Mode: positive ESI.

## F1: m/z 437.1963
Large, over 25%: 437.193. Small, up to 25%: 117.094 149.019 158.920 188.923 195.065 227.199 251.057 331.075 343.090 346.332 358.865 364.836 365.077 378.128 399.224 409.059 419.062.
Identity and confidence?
Ion formula probably C24H30NaO6+. A better scan would help confirm this. RT 312 s.

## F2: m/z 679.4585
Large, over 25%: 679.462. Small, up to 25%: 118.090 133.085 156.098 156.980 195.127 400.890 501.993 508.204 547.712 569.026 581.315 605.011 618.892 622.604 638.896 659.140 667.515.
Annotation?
Ion formula probably C33H68NaO12+. This ion alone may not settle the call. RT 316 s.

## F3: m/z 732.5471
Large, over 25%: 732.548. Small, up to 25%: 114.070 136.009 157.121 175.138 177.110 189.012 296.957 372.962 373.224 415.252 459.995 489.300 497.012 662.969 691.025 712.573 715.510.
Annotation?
Ion formula probably C36H78NO13+. A better scan would help confirm this. Some main peaks are unassigned, so the spectrum may be mixed. RT 334 s.

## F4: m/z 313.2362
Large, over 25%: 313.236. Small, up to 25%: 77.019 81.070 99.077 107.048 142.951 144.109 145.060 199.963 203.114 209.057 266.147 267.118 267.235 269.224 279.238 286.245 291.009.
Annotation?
Composition C18H33O4+; not identified further. A better scan would help confirm this. RT 339 s.

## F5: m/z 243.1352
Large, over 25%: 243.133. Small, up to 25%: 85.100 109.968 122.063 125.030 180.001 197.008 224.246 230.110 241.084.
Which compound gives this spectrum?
Ion formula probably C14H20NaO2+. A better scan would help confirm this. RT 340 s.

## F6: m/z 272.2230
Large, over 25%: 90.055 [C3H8NO2+]. Small, up to 25%: 85.101 [C6H13+] 91.055 95.016 95.087 169.959 183.175 189.164 [C14H21+] 190.959 206.887 208.881 229.957 253.253 254.214 255.248 264.888 272.219 [precursor].
Annotation?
Likely formula C15H29NO3 ([M+H]+, ion C15H30NO3+). A better scan would help confirm this. Estimated probability 0.76. RT 342 s.

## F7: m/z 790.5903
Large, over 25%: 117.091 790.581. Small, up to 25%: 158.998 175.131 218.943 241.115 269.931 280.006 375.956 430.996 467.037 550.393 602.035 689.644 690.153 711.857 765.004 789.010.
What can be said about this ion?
Ion formula probably C39H84NO14+. A better scan would help confirm this. Some main peaks are unassigned, so the spectrum may be mixed. RT 349 s.

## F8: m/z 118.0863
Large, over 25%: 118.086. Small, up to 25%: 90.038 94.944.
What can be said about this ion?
Ion formula probably C5H12NO2+. A better scan would help confirm this. RT 349 s.

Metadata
Instrument: maXis
Study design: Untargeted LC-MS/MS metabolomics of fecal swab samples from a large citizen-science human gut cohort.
Run type: blank
Study: AmericanGut3K dataset
